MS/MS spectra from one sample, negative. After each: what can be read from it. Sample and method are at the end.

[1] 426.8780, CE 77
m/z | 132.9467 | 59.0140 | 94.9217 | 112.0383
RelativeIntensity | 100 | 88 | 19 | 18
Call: Tentative composition C16H6BrCl2O5-. This scan alone may not settle the call. It comes off at 488 s.

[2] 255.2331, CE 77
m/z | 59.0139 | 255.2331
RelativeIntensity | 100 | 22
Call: C16H31O2-; most likely C16H32O2 as [M-H]-. No structure assigned. The spectrum may be mixed. It comes off at 488 s.
Chance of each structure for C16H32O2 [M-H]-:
0.30 Palmitic acid, CCCCCCCCCCCCCCCC(=O)O
0.07 Tetradecyl acetate, CCCCCCCCCCCCCCOC(C)=O
0.63 none of these
Peaks:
255.2331 = precursor
59.0139 = C2H3O2-

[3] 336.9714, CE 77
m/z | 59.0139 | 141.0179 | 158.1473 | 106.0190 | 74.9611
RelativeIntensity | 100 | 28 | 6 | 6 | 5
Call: Probably not a sample metabolite as such: salt cluster ion, C8H12O8NaK2-. This scan alone may not settle the call. It comes off at 488 s.

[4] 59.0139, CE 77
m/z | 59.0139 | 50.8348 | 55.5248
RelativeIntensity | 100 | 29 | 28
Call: The ion is C2H3O2-. This scan alone may not settle the call. It comes off at 488 s.

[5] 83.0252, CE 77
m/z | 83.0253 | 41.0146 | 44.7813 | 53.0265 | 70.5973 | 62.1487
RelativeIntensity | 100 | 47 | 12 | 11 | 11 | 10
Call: C3H3N2O-; most likely C3H4N2O as [M-H]-. No structure assigned. This scan alone may not settle the call. It comes off at 488 s.
Chance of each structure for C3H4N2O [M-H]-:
0.26 1,3-Dihydroimidazol-2-one, O=c1[nH]cc[nH]1
0.05 Cyanoacetamide, N#CCC(N)=O
0.03 methyl cyanomethanimidate, COC(=N)C#N
0.66 none of these

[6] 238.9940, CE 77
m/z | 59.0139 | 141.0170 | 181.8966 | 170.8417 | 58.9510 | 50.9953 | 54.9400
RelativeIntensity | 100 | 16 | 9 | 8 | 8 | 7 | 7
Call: Probably not a sample metabolite as such: salt cluster ion, C4H9O8PNa-. This scan alone may not settle the call. It comes off at 489 s.

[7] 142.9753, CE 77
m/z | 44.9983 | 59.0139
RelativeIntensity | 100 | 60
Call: Probably not a sample metabolite as such: salt cluster ion, C3H4O4K-. It comes off at 489 s.

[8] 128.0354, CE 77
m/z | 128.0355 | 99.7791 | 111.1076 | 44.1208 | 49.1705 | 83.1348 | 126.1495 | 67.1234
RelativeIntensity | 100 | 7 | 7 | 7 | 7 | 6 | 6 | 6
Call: Tentative composition C5H6NO3-. This scan alone may not settle the call. It comes off at 490 s.

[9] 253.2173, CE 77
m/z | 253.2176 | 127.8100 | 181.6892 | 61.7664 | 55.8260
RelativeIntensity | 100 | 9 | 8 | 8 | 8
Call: Tentative composition C16H29O2-. This scan alone may not settle the call. It comes off at 490 s.

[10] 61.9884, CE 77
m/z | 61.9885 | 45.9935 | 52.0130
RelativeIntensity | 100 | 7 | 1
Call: The ion is NO3-. May be an in-source fragment. It comes off at 490 s.

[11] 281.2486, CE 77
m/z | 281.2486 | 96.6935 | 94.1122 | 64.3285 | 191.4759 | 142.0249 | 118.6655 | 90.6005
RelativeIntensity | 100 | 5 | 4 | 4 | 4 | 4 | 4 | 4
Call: The ion is C18H33O2-. This scan alone may not settle the call. It comes off at 490 s.

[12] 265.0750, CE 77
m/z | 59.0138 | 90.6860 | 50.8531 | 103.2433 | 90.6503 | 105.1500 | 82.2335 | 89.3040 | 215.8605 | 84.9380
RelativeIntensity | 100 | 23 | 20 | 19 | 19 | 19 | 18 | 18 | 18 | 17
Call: Tentative composition C10H17O6S-. This scan alone may not settle the call. Some main peaks are unassigned, so the spectrum may be mixed. It comes off at 490 s.

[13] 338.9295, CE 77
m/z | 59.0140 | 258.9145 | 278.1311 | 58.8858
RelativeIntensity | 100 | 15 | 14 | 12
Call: Probably not a sample metabolite as such: salt cluster ion, C5H10O10PK2-. This scan alone may not settle the call. It comes off at 491 s.

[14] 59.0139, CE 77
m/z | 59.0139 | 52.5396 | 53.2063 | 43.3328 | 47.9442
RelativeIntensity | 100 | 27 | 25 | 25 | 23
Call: The ion is C2H3O2-. This scan alone may not settle the call. Some main peaks are unassigned, so the spectrum may be mixed. It comes off at 491 s.

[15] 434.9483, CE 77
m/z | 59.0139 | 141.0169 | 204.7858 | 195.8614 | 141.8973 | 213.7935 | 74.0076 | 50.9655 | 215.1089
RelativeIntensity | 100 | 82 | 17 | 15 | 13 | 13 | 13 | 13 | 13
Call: Probably not a sample metabolite as such: salt cluster ion, C8H15O12PNaK2-. This scan alone may not settle the call. It comes off at 491 s.

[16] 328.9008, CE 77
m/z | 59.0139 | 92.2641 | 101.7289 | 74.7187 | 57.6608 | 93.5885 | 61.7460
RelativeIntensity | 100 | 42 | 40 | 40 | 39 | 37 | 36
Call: Probably not a sample metabolite as such: salt cluster ion, C4H9O8ClPK2-. This scan alone may not settle the call. It comes off at 491 s.

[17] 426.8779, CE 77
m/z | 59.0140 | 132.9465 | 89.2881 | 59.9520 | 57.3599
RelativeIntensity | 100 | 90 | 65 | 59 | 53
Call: Tentative composition C16H6BrCl2O5-. This scan alone may not settle the call. It comes off at 492 s.

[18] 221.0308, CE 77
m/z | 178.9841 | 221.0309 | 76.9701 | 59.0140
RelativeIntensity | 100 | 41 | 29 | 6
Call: Likely inorganic or metal-containing ion. It comes off at 492 s.

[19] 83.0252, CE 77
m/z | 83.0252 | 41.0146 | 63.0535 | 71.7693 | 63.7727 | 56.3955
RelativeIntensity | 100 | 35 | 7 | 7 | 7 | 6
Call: C3H3N2O-; most likely C3H4N2O as [M-H]-. No structure assigned. This scan alone may not settle the call. It comes off at 492 s.
Chance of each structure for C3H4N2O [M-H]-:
0.41 N-cyanoacetamide, CC(=O)NC#N
0.59 none of these

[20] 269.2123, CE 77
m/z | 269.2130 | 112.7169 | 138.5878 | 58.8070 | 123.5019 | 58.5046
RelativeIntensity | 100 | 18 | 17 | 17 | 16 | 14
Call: Tentative composition C16H29O3-. This scan alone may not settle the call. It comes off at 492 s.

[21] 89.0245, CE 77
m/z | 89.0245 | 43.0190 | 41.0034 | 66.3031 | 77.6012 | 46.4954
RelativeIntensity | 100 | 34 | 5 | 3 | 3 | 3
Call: The ion is C3H5O3-. It comes off at 493 s.
Peaks:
89.0245 = precursor
43.0190 = C2H3O-
41.0034 = C2HO-

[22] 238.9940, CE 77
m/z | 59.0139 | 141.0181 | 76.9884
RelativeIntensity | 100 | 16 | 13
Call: Probably not a sample metabolite as such: salt cluster ion, C4H9O8PNa-. This scan alone may not settle the call. It comes off at 493 s.

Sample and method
Instrument: Thermo Orbitrap Exploris 240
Preparation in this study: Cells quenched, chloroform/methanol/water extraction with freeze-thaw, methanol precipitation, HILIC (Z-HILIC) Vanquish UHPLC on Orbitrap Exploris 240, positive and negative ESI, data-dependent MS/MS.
Run type: pooled QC
Run details: material: Bacterial cells
Dataset: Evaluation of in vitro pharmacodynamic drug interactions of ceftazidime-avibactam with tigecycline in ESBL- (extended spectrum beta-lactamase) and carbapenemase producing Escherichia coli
